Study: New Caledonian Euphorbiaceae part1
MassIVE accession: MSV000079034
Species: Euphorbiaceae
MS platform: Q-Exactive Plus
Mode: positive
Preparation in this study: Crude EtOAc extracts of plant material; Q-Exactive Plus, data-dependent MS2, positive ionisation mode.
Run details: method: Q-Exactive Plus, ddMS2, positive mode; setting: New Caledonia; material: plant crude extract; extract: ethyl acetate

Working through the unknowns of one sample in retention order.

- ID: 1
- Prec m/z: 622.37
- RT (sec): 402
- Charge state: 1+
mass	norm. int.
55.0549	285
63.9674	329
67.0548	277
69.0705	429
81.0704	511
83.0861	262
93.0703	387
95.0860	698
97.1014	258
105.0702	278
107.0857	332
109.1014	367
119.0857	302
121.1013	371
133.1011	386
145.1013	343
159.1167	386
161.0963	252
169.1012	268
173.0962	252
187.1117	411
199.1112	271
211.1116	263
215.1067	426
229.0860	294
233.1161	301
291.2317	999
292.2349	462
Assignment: Fragments with one fitting formula: 169.1012 C13H13+, 119.0857 C9H11+, 109.1014 C8H13+, 107.0857 C8H11+, 105.0702 C8H9+, 97.1014 C7H13+, 95.0860 C7H11+, 93.0703 C7H9+, 83.0861 C6H11+, 81.0704 C6H9+, 69.0705 C5H9+, 67.0548 C5H7+, 55.0549 C4H7+. No formula scored well. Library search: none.

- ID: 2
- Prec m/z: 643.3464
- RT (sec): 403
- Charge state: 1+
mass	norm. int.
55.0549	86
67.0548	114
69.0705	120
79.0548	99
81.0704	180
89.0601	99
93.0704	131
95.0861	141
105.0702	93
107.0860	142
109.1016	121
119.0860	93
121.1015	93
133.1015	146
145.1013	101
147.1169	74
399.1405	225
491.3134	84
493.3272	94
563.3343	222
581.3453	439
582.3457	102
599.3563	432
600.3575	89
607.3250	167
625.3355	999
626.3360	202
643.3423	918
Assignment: Fragments with one fitting formula: 119.0860 C9H11+, 109.1016 C8H13+, 107.0860 C8H11+, 105.0702 C8H9+, 95.0861 C7H11+, 93.0704 C7H9+, 89.0601 C4H9O2+, 81.0704 C6H9+, 79.0548 C6H7+, 69.0705 C5H9+, 67.0548 C5H7+, 55.0549 C4H7+. No formula scored well. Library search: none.

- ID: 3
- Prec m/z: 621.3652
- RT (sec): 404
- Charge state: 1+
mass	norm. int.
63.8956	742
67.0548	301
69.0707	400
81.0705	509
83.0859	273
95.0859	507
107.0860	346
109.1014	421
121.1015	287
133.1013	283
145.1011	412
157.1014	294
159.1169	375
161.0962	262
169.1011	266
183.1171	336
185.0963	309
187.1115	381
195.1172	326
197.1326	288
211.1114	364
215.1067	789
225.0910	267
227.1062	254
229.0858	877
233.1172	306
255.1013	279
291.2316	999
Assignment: Fragments with one fitting formula: 169.1011 C13H13+, 157.1014 C12H13+, 109.1014 C8H13+, 107.0860 C8H11+, 95.0859 C7H11+, 83.0859 C6H11+, 81.0705 C6H9+, 69.0707 C5H9+, 67.0548 C5H7+. No formula scored well. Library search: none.

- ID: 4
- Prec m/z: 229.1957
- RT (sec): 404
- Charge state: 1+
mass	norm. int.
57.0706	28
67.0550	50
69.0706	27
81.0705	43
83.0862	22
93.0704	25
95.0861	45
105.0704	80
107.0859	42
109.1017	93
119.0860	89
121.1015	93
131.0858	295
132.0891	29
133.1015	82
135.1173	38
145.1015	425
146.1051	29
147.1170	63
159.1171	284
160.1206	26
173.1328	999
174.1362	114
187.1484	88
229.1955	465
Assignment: Fragments with one fitting formula: 173.1328 C13H17+, 131.0858 C10H11+, 119.0860 C9H11+, 109.1017 C8H13+, 105.0704 C8H9+, 67.0550 C5H7+. No formula scored well. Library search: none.

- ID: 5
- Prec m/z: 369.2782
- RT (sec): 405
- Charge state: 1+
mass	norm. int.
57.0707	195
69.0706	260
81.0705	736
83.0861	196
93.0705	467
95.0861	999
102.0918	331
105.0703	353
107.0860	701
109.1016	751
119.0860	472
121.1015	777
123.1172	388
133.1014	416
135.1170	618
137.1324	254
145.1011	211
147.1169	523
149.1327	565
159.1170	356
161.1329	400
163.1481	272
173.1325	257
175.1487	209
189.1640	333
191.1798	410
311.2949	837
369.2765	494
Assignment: Fragments with one fitting formula: 173.1325 C13H17+, 163.1481 C12H19+, 161.1329 C12H17+, 149.1327 C11H17+, 137.1324 C10H17+, 123.1172 C9H15+, 119.0860 C9H11+, 109.1016 C8H13+, 107.0860 C8H11+, 105.0703 C8H9+, 95.0861 C7H11+, 93.0705 C7H9+, 83.0861 C6H11+, 81.0705 C6H9+, 69.0706 C5H9+, 57.0707 C4H9+. No formula scored well. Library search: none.

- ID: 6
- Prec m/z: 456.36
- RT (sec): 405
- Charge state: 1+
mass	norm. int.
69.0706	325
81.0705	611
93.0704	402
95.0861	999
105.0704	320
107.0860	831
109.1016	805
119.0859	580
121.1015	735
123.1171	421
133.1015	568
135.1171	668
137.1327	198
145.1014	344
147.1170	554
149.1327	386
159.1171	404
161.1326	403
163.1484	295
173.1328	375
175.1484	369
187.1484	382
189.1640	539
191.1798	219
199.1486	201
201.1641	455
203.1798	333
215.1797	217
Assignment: Fragments with one fitting formula: 173.1328 C13H17+, 163.1484 C12H19+, 161.1326 C12H17+, 149.1327 C11H17+, 137.1327 C10H17+, 123.1171 C9H15+, 119.0859 C9H11+, 109.1016 C8H13+, 107.0860 C8H11+, 105.0704 C8H9+, 95.0861 C7H11+, 93.0704 C7H9+, 81.0705 C6H9+, 69.0706 C5H9+. No formula scored well. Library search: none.

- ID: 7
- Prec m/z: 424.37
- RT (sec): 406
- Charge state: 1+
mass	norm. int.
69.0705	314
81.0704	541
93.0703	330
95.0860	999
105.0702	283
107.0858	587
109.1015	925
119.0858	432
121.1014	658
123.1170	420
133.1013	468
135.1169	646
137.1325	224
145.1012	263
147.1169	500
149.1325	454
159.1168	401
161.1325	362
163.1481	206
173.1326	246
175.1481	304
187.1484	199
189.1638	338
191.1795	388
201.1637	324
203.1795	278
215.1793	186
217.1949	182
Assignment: Fragments with one fitting formula: 173.1326 C13H17+, 163.1481 C12H19+, 161.1325 C12H17+, 149.1325 C11H17+, 137.1325 C10H17+, 123.1170 C9H15+, 119.0858 C9H11+, 109.1015 C8H13+, 107.0858 C8H11+, 105.0702 C8H9+, 95.0860 C7H11+, 93.0703 C7H9+, 81.0704 C6H9+, 69.0705 C5H9+. No formula scored well. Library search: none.

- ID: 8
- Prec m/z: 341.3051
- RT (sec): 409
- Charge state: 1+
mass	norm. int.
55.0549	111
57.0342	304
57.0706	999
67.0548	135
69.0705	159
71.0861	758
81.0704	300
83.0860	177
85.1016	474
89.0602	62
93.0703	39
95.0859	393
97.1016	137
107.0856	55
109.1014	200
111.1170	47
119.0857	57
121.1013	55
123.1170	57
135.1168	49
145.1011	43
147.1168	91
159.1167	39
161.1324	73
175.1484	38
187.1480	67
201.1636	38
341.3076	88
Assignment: Fragments with one fitting formula: 123.1170 C9H15+, 119.0857 C9H11+, 109.1014 C8H13+, 107.0856 C8H11+, 97.1016 C7H13+, 95.0859 C7H11+, 89.0602 C4H9O2+, 85.1016 C6H13+, 83.0860 C6H11+, 81.0704 C6H9+, 71.0861 C5H11+, 69.0705 C5H9+, 67.0548 C5H7+, 57.0706 C4H9+, 57.0342 C3H5O+, 55.0549 C4H7+. No formula scored well. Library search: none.

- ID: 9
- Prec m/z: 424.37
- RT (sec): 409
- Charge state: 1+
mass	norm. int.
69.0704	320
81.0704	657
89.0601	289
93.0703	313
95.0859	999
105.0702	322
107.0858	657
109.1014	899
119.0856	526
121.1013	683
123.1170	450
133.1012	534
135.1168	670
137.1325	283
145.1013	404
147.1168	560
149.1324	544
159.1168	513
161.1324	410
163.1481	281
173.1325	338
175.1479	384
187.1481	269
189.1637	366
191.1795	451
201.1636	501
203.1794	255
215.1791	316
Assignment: Fragments with one fitting formula: 173.1325 C13H17+, 163.1481 C12H19+, 161.1324 C12H17+, 149.1324 C11H17+, 137.1325 C10H17+, 123.1170 C9H15+, 119.0856 C9H11+, 109.1014 C8H13+, 107.0858 C8H11+, 105.0702 C8H9+, 95.0859 C7H11+, 93.0703 C7H9+, 89.0601 C4H9O2+, 81.0704 C6H9+, 69.0704 C5H9+. Often a marker: 89.0601 (polyethylene glycol unit); isomers are possible. No formula scored well. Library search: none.

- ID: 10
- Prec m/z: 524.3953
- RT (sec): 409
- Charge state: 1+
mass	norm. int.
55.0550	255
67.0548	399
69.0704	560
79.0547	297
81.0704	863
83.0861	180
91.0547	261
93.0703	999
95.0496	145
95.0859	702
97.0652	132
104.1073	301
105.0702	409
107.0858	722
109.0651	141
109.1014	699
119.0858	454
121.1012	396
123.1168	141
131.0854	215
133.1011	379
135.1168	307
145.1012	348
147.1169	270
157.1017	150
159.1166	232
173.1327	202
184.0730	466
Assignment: Fragments with one fitting formula: 173.1327 C13H17+, 157.1017 C12H13+, 131.0854 C10H11+, 123.1168 C9H15+, 119.0858 C9H11+, 109.1014 C8H13+, 107.0858 C8H11+, 105.0702 C8H9+, 104.1073 C5H14NO+, 95.0859 C7H11+, 93.0703 C7H9+, 91.0547 C7H7+, 83.0861 C6H11+, 81.0704 C6H9+, 79.0547 C6H7+, 69.0704 C5H9+, 67.0548 C5H7+, 55.0550 C4H7+. Often a marker: 104.1073 (choline), 91.0547 (benzyl or tropylium); isomers are possible. No formula scored well. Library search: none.

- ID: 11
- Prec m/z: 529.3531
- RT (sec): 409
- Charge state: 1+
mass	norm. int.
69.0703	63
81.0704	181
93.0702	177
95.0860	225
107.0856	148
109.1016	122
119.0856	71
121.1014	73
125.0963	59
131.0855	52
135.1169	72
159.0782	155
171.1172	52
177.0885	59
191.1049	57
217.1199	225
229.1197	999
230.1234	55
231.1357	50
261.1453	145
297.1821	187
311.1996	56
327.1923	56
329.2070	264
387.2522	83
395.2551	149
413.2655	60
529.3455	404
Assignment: Fragments with one fitting formula: 171.1172 C13H15+, 131.0855 C10H11+, 119.0856 C9H11+, 109.1016 C8H13+, 107.0856 C8H11+, 95.0860 C7H11+, 93.0702 C7H9+, 81.0704 C6H9+, 69.0703 C5H9+. No formula scored well. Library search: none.

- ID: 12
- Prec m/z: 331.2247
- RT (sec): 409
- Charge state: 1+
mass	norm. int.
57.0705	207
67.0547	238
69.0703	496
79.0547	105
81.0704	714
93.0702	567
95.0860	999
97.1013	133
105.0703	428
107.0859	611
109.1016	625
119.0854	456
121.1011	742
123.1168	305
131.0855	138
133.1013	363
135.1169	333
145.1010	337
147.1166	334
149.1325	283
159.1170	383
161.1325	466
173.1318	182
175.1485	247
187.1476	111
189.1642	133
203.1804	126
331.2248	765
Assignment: Fragments with one fitting formula: 161.1325 C12H17+, 149.1325 C11H17+, 131.0855 C10H11+, 123.1168 C9H15+, 119.0854 C9H11+, 109.1016 C8H13+, 107.0859 C8H11+, 105.0703 C8H9+, 97.1013 C7H13+, 95.0860 C7H11+, 93.0702 C7H9+, 81.0704 C6H9+, 79.0547 C6H7+, 69.0703 C5H9+, 67.0547 C5H7+, 57.0705 C4H9+. No formula scored well. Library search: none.

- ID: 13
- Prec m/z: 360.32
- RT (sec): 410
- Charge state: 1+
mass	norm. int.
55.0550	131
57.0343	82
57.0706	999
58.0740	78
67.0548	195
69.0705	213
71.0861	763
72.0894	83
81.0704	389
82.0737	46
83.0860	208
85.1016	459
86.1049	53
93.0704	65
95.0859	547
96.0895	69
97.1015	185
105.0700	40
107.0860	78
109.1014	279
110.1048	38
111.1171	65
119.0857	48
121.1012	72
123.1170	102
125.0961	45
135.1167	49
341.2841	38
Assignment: Likely the lipid MG 18:0 (C21H42O4, [M+H]+). The selected precursor is its M+1 isotope peak. Estimated probability 0.84.

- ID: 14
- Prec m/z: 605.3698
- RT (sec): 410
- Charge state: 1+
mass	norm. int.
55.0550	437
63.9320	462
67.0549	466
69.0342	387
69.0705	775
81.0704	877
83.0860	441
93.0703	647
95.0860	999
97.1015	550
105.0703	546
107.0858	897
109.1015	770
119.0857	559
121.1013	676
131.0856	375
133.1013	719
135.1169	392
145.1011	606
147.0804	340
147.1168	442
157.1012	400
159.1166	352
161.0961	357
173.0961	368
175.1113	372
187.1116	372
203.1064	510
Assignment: Fragments with one fitting formula: 157.1012 C12H13+, 131.0856 C10H11+, 119.0857 C9H11+, 109.1015 C8H13+, 107.0858 C8H11+, 105.0703 C8H9+, 97.1015 C7H13+, 95.0860 C7H11+, 93.0703 C7H9+, 83.0860 C6H11+, 81.0704 C6H9+, 69.0705 C5H9+, 69.0342 C4H5O+, 67.0549 C5H7+, 55.0550 C4H7+. No formula scored well. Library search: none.

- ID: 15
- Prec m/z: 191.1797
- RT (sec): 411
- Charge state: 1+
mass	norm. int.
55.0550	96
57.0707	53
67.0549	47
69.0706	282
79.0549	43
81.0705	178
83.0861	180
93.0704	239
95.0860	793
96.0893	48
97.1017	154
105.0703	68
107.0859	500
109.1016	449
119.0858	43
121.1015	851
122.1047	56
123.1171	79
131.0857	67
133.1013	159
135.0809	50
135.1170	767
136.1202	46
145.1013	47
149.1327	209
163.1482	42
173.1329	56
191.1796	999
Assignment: Fragments with one fitting formula: 149.1327 C11H17+, 123.1171 C9H15+, 119.0858 C9H11+, 109.1016 C8H13+, 107.0859 C8H11+, 105.0703 C8H9+, 97.1017 C7H13+, 95.0860 C7H11+, 93.0704 C7H9+, 83.0861 C6H11+, 81.0705 C6H9+, 79.0549 C6H7+, 69.0706 C5H9+, 67.0549 C5H7+, 57.0707 C4H9+, 55.0550 C4H7+. No formula scored well. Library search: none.

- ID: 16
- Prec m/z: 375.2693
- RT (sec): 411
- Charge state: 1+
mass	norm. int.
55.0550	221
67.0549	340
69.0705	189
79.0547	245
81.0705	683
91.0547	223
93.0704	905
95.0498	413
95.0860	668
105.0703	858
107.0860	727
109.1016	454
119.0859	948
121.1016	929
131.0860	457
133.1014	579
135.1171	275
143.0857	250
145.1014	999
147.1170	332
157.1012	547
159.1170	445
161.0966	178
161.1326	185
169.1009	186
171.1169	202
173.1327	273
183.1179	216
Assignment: Fragments with one fitting formula: 173.1327 C13H17+, 171.1169 C13H15+, 169.1009 C13H13+, 161.1326 C12H17+, 157.1012 C12H13+, 143.0857 C11H11+, 131.0860 C10H11+, 119.0859 C9H11+, 109.1016 C8H13+, 107.0860 C8H11+, 105.0703 C8H9+, 95.0860 C7H11+, 95.0498 C6H7O+, 93.0704 C7H9+, 91.0547 C7H7+, 81.0705 C6H9+, 79.0547 C6H7+, 69.0705 C5H9+, 67.0549 C5H7+, 55.0550 C4H7+. Often a marker: 91.0547 (benzyl or tropylium); isomers are possible. No formula scored well. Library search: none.

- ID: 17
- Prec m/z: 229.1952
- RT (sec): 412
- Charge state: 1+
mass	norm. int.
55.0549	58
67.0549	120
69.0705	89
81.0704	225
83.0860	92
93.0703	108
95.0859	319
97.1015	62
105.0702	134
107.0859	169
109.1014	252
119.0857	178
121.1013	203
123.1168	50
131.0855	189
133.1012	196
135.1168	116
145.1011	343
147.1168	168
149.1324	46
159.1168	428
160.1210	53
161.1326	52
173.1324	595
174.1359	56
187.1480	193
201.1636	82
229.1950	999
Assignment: Fragments with one fitting formula: 173.1324 C13H17+, 161.1326 C12H17+, 149.1324 C11H17+, 131.0855 C10H11+, 123.1168 C9H15+, 119.0857 C9H11+, 109.1014 C8H13+, 107.0859 C8H11+, 105.0702 C8H9+, 97.1015 C7H13+, 95.0859 C7H11+, 93.0703 C7H9+, 83.0860 C6H11+, 81.0704 C6H9+, 69.0705 C5H9+, 67.0549 C5H7+, 55.0549 C4H7+. No formula scored well. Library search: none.

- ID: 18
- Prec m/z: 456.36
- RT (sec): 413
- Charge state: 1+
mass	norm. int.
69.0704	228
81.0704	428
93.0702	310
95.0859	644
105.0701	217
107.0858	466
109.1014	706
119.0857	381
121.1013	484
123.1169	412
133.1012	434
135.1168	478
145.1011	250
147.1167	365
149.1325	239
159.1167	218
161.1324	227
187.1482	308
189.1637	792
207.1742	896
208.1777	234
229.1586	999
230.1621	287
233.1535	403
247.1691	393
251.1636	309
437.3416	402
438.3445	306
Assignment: Fragments with one fitting formula: 161.1324 C12H17+, 149.1325 C11H17+, 123.1169 C9H15+, 119.0857 C9H11+, 109.1014 C8H13+, 107.0858 C8H11+, 105.0701 C8H9+, 95.0859 C7H11+, 93.0702 C7H9+, 81.0704 C6H9+, 69.0704 C5H9+. No formula scored well. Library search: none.

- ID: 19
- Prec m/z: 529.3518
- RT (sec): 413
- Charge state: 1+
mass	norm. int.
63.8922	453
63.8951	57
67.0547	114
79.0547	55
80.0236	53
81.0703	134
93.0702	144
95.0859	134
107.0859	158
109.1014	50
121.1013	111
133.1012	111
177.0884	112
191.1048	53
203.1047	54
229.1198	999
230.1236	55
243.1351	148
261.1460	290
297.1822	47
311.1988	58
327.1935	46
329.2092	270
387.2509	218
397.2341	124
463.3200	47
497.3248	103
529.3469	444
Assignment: Fragments with one fitting formula: 107.0859 C8H11+, 95.0859 C7H11+, 93.0702 C7H9+, 81.0703 C6H9+, 80.0236 C3H2N3+, 79.0547 C6H7+, 67.0547 C5H7+. No formula scored well. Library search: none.
